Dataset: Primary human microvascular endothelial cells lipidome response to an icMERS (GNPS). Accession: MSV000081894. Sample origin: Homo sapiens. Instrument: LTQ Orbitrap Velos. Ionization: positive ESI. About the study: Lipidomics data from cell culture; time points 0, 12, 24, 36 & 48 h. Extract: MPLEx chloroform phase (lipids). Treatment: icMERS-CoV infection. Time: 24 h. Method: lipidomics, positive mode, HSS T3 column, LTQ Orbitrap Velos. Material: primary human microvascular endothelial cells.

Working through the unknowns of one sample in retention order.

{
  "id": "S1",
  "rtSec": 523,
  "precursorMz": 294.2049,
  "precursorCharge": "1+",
  "msms": {"276.2308": 4,"238.1222": 3,"221.1166": [100, "C13H17O3+ (loss of C4H11N)"],"203.1061": 40,"182.0573": 9,"175.1101": 4,"165.0534": 3,"161.0955": [17, "C11H13O+ (loss of C6H15NO2)"],"150.0624": 3,"149.0593": 3,"136.0760": 2}
}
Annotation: Ion C17H28NO3+, likely [M+NH4]+ of C17H24O3; structure open. Confidence 0.81.

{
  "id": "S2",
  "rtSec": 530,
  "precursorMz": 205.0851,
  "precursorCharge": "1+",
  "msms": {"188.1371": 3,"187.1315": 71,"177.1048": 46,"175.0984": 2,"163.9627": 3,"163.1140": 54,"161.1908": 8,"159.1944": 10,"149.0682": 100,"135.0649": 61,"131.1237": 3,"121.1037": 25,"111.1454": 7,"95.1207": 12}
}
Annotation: Ion formula probably C12H13O3+. A better scan would help confirm this. Some main peaks are unassigned, so the spectrum may be mixed.

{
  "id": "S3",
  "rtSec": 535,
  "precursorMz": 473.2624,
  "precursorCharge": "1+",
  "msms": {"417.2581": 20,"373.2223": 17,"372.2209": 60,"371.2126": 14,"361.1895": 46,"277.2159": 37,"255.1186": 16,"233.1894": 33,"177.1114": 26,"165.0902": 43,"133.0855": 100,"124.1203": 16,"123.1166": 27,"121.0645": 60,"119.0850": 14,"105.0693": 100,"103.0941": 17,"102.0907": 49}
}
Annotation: Low-mass fragments fit 133.0855 C6H13O3+, 123.1166 C9H15+, 121.0645 C8H9O+, 119.0850 C9H11+, 105.0693 C8H9+, 102.0907 C5H12NO+. Often a marker: 133.0855 (polyethylene glycol unit); isomers are possible. No confident formula. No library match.

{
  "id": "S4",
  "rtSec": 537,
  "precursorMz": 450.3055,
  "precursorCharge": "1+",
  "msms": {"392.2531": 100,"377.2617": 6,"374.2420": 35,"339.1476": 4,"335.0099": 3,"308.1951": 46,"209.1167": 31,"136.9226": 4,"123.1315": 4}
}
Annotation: No confident formula. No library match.

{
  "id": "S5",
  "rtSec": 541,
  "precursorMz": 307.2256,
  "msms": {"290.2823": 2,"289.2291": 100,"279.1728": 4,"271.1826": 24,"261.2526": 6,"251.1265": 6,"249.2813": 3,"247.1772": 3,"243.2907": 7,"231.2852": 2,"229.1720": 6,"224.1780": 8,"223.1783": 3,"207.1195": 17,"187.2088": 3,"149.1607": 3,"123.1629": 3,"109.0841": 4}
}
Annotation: Ion formula C19H31O3+; adduct and structure open. A better scan would help confirm this. Some main peaks are unassigned, so the spectrum may be mixed.

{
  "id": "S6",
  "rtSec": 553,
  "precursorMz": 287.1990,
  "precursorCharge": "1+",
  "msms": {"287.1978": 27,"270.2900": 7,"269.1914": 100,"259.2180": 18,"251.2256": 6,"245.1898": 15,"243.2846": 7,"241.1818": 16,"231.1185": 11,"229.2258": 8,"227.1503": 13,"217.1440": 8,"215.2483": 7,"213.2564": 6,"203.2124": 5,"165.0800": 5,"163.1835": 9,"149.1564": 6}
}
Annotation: Ion formula probably C19H27O2+.

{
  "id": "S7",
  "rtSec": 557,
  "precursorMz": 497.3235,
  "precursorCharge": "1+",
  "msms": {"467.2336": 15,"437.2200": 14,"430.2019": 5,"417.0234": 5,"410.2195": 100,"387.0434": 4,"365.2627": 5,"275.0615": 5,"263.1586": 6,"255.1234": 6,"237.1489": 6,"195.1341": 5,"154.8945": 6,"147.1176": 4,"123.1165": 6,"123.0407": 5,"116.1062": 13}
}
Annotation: Low-mass fragments fit 123.1165 C9H15+, 116.1062 C6H14NO+. No confident formula. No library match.

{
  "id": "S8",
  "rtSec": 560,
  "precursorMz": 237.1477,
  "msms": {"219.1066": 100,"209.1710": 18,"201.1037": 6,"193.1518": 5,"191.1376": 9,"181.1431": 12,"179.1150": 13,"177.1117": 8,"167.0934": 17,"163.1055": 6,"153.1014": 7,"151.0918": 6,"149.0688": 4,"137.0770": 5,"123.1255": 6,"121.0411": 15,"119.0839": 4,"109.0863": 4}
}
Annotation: Ion formula C14H21O3+; adduct and structure open. A better scan would help confirm this. Some main peaks are unassigned, so the spectrum may be mixed.

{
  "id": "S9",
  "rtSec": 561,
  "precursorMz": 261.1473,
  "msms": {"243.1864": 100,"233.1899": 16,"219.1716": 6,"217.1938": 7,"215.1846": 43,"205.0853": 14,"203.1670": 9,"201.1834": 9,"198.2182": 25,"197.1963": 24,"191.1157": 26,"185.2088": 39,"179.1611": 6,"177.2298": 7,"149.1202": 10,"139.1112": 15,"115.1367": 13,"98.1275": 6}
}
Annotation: Ion formula C16H21O3+; adduct and structure open. A better scan would help confirm this. Some main peaks are unassigned, so the spectrum may be mixed.

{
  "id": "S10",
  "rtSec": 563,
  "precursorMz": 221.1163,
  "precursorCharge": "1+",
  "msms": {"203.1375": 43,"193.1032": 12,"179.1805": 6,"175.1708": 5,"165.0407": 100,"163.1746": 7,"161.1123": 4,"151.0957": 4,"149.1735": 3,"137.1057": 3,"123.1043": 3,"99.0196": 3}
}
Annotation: Ion formula C13H17O3+; adduct and structure open. A better scan would help confirm this. Some main peaks are unassigned, so the spectrum may be mixed.

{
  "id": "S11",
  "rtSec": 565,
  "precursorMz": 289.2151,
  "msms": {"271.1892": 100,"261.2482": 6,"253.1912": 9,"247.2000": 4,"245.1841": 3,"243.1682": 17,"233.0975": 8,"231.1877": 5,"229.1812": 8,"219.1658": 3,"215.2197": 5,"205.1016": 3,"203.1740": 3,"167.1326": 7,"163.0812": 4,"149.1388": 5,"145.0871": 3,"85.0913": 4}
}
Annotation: Ion formula C19H29O2+; adduct and structure open. A better scan would help confirm this. Some main peaks are unassigned, so the spectrum may be mixed.

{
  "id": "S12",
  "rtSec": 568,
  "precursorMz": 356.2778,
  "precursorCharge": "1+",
  "msms": {"356.2822": [12, "precursor"],"338.3030": 5,"338.1768": 4,"320.2535": 8,"300.1694": 7,"234.1197": 14,"233.1171": 7,"227.1270": [100, "C12H19O4+ (loss of C8H19N)"],"205.1210": 9,"192.1083": 3,"183.1014": [5, "C10H15O3+ (loss of C10H23NO)"],"165.0905": [50, "C10H13O2+ (loss of C10H25NO2)"],"155.1426": [5, "C10H19O+"],"150.0630": 7,"149.0590": [8, "C9H9O2+"],"139.0749": 4,"133.0856": 18,"121.0644": [34, "C8H9O+"]}
}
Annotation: [M+NH4]+ of C20H34O4; a weak lead is CC(C)(C)CC(C)(C)c1ccc(OCCOCCOCCO)cc1 or something close to it. Confidence 0.52.
Chance of each structure for C20H34O4 [M+NH4]+: CC(C)(C)CC(C)(C)c1ccc(OCCOCCOCCO)cc1 (0.37); CCCCCC(C)(C)c1ccc(OCCOCCOCCO)cc1 (0.06); something else (0.57)

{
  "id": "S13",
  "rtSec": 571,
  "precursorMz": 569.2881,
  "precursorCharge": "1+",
  "msms": {"486.2874": 3,"325.1790": [24, "C21H25O3+"],"285.1478": [24, "C18H21O3+"],"191.1065": 3,"173.0957": [12, "C12H13O+"],"135.0801": [100, "C9H11O+"],"133.0645": [9, "C9H9O+"],"107.0488": [7, "C7H7O+"]}
}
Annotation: [M+H]+ of C36H40O6; a weak lead is CC(C)(c1ccc(O)cc1)c1ccc(OCC(O)COc2ccc(C(C)(C)c3ccc(OCC4CO4)cc3)cc2)cc1 or something close to it. Confidence 0.51.
Chance of each structure for C36H40O6 [M+H]+: CC1(C)c2ccc(cc2)OCC(O)COc2ccc(cc2)C(C)(C)c2ccc(cc2)OCC(O)COc2ccc1cc2 (0.30); CC(C)(c1ccc(O)cc1)c1ccc(OCC(O)COc2ccc(C(C)(C)c3ccc(OCC4CO4)cc3)cc2)cc1 (0.25); something else (0.45)

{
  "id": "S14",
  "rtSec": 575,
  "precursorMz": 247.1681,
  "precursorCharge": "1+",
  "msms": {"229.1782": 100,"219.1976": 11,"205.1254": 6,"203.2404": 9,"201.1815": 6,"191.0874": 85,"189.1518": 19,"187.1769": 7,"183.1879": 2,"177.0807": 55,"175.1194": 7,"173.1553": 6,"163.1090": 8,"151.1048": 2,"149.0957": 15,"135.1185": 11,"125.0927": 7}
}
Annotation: Ion formula C16H23O2+; adduct and structure open. A better scan would help confirm this. Some main peaks are unassigned, so the spectrum may be mixed.

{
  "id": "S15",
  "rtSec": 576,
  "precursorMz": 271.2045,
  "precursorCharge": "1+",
  "msms": {"271.2047": [100, "precursor"],"253.1945": [8, "C19H25+ (loss of H2O)"],"243.2100": [4, "C18H27+ (loss of CO)"],"243.1742": [3, "C17H23O+ (loss of C2H4)"],"229.1582": [3, "C16H21O+ (loss of C3H6)"],"215.1426": [8, "C15H19O+ (loss of C4H8)"],"213.1632": [3, "C16H21+ (loss of C3H6O)"],"201.1267": [2, "C14H17O+ (loss of C5H10)"],"187.1112": [3, "C13H15O+ (loss of C6H12)"],"165.0905": 5,"163.1113": [2, "C11H15O+ (loss of C8H12)"],"161.0956": [2, "C11H13O+ (loss of C8H14)"],"149.0593": 24,"147.0802": [2, "C10H11O+ (loss of C9H16)"],"145.1008": [4, "C11H13+ (loss of C8H14O)"],"133.0854": 2,"121.0643": [17, "C8H9O+ (loss of C11H18)"],"109.1008": [3, "C8H13+ (loss of C11H14O)"]}
}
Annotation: Ion formula C19H27O+; adduct and structure open. Confidence 1.00.
